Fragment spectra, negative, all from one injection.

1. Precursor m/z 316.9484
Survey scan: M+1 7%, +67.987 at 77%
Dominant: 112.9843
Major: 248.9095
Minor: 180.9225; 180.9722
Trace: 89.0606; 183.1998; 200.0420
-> Likely inorganic or metal-containing ion. Estimated probability 0.80. RT = 1308 s Collision energy 25.

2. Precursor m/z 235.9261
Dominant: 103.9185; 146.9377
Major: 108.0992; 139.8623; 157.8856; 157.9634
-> Likely inorganic or metal-containing ion. Estimated probability 0.65. RT = 1308 s Collision energy 25.

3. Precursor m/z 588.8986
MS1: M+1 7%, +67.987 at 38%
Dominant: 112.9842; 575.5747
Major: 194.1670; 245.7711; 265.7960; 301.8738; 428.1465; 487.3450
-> Likely inorganic or metal-containing ion. Estimated probability 0.65. RT = 1308 s Collision energy 25.

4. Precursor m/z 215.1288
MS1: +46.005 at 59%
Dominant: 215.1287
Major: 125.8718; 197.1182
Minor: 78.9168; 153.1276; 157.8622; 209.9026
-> C11H19O4-; most likely C11H20O4 as [M-H]-. No structure assigned. RT = 1309 s Collision energy 25.

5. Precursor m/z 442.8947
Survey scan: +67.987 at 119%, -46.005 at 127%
Dominant: 102.9551
Major: 238.9313; 244.9994 [C9H6N2NaO3S-]; 285.1460
-> Tentative composition C13H6Cl2N2NaO6S2-. This ion alone may not settle the call. Estimated probability 0.55. RT = 1309 s Collision energy 25.

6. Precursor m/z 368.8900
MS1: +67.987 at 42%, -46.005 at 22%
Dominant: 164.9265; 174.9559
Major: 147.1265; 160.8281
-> Likely inorganic or metal-containing ion. Estimated probability 0.65. RT = 1310 s Collision energy 25.

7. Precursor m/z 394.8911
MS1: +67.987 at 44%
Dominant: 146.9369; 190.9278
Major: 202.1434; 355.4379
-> Likely inorganic or metal-containing ion. This scan alone may not settle the call. Estimated probability 0.78. RT = 1310 s Collision energy 25.

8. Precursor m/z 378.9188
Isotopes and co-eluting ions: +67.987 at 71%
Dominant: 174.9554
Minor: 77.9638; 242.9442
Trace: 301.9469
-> Likely inorganic or metal-containing ion. Estimated probability 0.65. RT = 1310 s Collision energy 25.

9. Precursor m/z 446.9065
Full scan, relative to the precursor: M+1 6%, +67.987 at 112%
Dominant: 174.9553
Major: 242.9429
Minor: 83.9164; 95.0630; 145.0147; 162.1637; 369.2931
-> Likely inorganic or metal-containing ion. This scan alone may not settle the call. Estimated probability 0.78. RT = 1310 s Collision energy 25.

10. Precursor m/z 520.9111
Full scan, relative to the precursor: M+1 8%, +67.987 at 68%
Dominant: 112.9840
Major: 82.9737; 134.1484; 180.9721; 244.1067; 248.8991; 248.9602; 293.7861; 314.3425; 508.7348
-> Likely inorganic or metal-containing ion. This scan alone may not settle the call. Estimated probability 0.78. RT = 1311 s Collision energy 25.

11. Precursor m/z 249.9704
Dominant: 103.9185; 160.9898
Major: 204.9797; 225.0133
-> Likely inorganic or metal-containing ion. This scan alone may not settle the call. Estimated probability 0.78. The spectrum may be mixed. RT = 1311 s Collision energy 25.

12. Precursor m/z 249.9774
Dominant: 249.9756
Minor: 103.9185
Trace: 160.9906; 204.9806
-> Likely inorganic or metal-containing ion. This scan alone may not settle the call. Estimated probability 0.78. RT = 1312 s Collision energy 25.

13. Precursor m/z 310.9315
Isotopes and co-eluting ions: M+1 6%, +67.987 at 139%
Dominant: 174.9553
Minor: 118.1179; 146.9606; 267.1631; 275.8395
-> Likely inorganic or metal-containing ion. Estimated probability 0.65. RT = 1312 s Collision energy 25.

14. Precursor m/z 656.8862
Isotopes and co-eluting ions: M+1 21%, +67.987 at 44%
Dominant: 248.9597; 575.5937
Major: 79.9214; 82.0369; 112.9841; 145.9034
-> Likely inorganic or metal-containing ion. Estimated probability 0.65. RT = 1312 s Collision energy 25.

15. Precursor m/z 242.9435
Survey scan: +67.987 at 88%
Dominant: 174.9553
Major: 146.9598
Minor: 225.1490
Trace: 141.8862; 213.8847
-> Likely inorganic or metal-containing ion. This scan alone may not settle the call. Estimated probability 0.78. RT = 1313 s Collision energy 25.

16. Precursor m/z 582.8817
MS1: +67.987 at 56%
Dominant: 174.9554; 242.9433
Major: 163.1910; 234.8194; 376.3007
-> Likely inorganic or metal-containing ion. Estimated probability 0.65. RT = 1313 s Collision energy 25.

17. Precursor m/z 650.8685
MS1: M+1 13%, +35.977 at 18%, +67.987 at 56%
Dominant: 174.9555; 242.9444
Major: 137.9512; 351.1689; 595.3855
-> Likely inorganic or metal-containing ion. Estimated probability 0.65. RT = 1313 s Collision energy 25.

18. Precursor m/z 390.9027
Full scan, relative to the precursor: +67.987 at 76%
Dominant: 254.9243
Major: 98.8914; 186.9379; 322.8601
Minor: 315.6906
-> Likely inorganic or metal-containing ion. Estimated probability 0.65. RT = 1313 s Collision energy 25.

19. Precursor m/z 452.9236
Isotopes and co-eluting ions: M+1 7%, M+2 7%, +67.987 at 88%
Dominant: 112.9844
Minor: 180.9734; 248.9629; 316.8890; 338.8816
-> Likely inorganic or metal-containing ion. Estimated probability 0.80. RT = 1314 s Collision energy 25.

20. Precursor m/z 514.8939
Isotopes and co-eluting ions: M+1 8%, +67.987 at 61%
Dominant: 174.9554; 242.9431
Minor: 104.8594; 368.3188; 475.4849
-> Likely inorganic or metal-containing ion. Estimated probability 0.65. RT = 1314 s Collision energy 25.

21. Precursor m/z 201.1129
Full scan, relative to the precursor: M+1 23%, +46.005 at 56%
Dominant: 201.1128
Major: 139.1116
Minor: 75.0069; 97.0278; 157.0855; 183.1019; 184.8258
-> Tentative composition C10H17O4-. RT = 1314 s Collision energy 25.

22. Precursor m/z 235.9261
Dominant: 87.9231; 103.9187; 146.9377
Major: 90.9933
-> Likely inorganic or metal-containing ion. Estimated probability 0.65. RT = 1315 s Collision energy 25.

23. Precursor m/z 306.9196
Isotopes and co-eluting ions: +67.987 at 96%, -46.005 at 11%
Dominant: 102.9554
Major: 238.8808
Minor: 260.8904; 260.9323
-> Likely inorganic or metal-containing ion. Estimated probability 0.80. RT = 1315 s Collision energy 25.

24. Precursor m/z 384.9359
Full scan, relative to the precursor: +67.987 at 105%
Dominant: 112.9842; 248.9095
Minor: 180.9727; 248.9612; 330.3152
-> Likely inorganic or metal-containing ion. Estimated probability 0.65. RT = 1316 s Collision energy 25.

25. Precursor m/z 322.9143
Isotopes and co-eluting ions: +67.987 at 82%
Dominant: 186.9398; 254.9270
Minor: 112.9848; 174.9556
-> Reads as salt cluster ion (C2H6O7F3Na2K2-). Estimated probability 0.97. RT = 1316 s Collision energy 25.

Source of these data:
Sample origin: Homo sapiens
Mass spectrometer: Thermo Q Exactive Orbitrap
Run details: blank or medium control
Study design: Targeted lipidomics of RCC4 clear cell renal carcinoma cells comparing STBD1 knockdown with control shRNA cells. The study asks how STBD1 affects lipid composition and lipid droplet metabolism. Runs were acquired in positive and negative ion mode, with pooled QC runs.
Material: renal cancer cells
Genotype: control shRNA (shNC)
Medium: DMEM with 10% fetal bovine serum
Strain: RCC4
Extract: methanol-chloroform lipid extraction
Method: negative ion mode
Study: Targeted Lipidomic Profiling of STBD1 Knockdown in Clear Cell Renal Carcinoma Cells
